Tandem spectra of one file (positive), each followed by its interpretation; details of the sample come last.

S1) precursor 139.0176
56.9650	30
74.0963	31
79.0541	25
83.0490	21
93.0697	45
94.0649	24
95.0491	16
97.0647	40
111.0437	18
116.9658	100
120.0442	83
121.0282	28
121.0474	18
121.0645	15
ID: No annotation. RT 146 s.

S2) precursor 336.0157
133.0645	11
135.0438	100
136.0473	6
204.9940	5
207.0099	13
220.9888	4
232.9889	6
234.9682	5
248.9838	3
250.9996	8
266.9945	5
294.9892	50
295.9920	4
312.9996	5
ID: Reads as calcium adduct ion (CaC10H15NO7Cl+). Confidence 0.52. RT 147 s.

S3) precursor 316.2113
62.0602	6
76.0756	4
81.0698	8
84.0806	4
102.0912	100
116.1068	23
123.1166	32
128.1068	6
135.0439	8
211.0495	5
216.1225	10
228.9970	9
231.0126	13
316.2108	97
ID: [M+H]+ of C16H29NO5; a weak lead is COC(=O)CCC(=O)OCCN1C(C)(C)CC(O)CC1(C)C or something close to it. Confidence 0.52. RT 147 s.
Possible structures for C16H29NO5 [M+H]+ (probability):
- COC(=O)CCC(=O)OCCN1C(C)(C)CC(O)CC1(C)C (0.20)
- C=C(CC(=O)OC)OOCCN1C(C)(C)CC(O)CC1(C)C (0.06)
- COC(=O)CCC(=O)OCCN1C(C)(C)CCC(O)C1(C)C (0.05)
- COC(=O)CCC(=O)OC1CC(C)(C)N(CCO)C(C)(C)C1 (in silico) (0.03)
- other (0.66)
Peak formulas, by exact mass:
- 62.0602 C2H8NO+
- 76.0756 C3H10NO+
- 81.0698 C6H9+
- 84.0806 C5H10N+
- 102.0912 C5H12NO+
- 116.1068 C6H14NO+
- 123.1166 C9H15+
- 128.1068 C7H14NO+
- 135.0439 C8H7O2+
- 216.1225 C10H18NO4+
- 316.2108 C16H30NO5+ precursor

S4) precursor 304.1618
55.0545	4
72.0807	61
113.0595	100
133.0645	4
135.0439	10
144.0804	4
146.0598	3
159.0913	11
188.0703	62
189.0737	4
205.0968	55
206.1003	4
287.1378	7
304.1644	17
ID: Best ion formula, uncertain: C18H23O4+. The selected precursor is its M+1 isotope peak. RT 147 s.

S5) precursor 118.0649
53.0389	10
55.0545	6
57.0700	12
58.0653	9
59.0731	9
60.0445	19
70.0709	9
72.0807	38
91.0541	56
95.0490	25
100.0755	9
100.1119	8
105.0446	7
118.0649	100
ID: Best ion formula, uncertain: C8H8N+. RT 150 s.

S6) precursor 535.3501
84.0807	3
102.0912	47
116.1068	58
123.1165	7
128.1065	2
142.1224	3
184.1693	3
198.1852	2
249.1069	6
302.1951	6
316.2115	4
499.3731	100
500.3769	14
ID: Losses from the precursor: HCl to 499.3731. By mass alone: 123.1165 C9H15+, 116.1068 C6H14NO+, 102.0912 C5H12NO+. RT 150 s.

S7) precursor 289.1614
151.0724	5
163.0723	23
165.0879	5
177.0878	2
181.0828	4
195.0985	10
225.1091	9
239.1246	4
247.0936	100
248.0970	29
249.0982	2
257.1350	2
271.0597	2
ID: Best ion formula, uncertain: C10H21N6O4+. Some main peaks are unassigned, so the spectrum may be mixed. RT 150 s.

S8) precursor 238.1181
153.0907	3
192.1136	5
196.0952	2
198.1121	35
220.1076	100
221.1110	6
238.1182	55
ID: Best ion formula, uncertain: C11H16N3O3+. A better scan would help confirm this. Confidence 0.76. RT 151 s.
Peak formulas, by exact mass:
- 192.1136 C10H14N3O+ (loss of CH2O2)
- 198.1121 C10H16NO3+ (loss of CN2)
- 220.1076 C11H14N3O2+ (loss of H2O)
- 238.1182 C11H16N3O3+ precursor

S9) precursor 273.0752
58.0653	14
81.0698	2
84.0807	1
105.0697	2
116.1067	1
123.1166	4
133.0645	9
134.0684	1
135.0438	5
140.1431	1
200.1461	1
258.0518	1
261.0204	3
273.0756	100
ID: By mass alone: 116.1067 C6H14NO+, 105.0697 C8H9+, 84.0807 C5H10N+, 81.0698 C6H9+, 58.0653 C3H8N+. RT 151 s.

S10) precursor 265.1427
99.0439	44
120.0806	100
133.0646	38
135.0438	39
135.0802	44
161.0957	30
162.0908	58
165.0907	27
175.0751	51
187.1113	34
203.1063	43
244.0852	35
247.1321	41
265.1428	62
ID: Losses from the precursor: H2O to 247.1321. By mass alone: 165.0907 C10H13O2+, 135.0802 C9H11O+, 120.0806 C8H10N+, 99.0439 C5H7O2+. RT 153 s.

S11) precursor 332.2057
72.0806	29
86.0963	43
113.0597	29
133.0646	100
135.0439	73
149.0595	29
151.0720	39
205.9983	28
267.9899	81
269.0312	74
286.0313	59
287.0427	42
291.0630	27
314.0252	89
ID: Best ion formula, uncertain: C16H30NO6+. A better scan would help confirm this. Some main peaks are unassigned, so the spectrum may be mixed. RT 153 s.

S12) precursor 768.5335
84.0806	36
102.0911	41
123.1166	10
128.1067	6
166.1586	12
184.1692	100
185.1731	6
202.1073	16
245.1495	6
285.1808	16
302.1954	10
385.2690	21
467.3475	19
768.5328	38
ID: By mass alone: 166.1586 C11H20N+, 128.1067 C7H14NO+, 123.1166 C9H15+, 102.0911 C5H12NO+, 84.0806 C5H10N+. RT 155 s.

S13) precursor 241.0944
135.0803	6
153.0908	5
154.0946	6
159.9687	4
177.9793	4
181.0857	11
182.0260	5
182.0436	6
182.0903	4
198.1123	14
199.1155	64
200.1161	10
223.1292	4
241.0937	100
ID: Composition C12H14N2NaO2+; not identified further. Another ion of the same compound would help confirm this. RT 156 s.

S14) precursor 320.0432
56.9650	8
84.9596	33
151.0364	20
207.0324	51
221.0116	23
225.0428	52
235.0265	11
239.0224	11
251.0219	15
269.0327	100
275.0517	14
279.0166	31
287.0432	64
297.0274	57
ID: No confident match or formula. RT 156 s.

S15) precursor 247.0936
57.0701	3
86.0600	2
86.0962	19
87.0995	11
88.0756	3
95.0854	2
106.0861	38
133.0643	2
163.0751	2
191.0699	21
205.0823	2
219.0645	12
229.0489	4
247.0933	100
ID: By mass alone: 106.0861 C4H12NO2+, 88.0756 C4H10NO+, 86.0962 C5H12N+, 86.0600 C4H8NO+, 57.0701 C4H9+. RT 156 s.

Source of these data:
Organism or sample type: Alternaria
MS platform: Q Exactive
Method: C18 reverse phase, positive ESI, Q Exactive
Material: fungal culture extract
Time: 3 weeks
Extract: ethyl acetate
Title: Chemical and Genetic Fungal Diversity
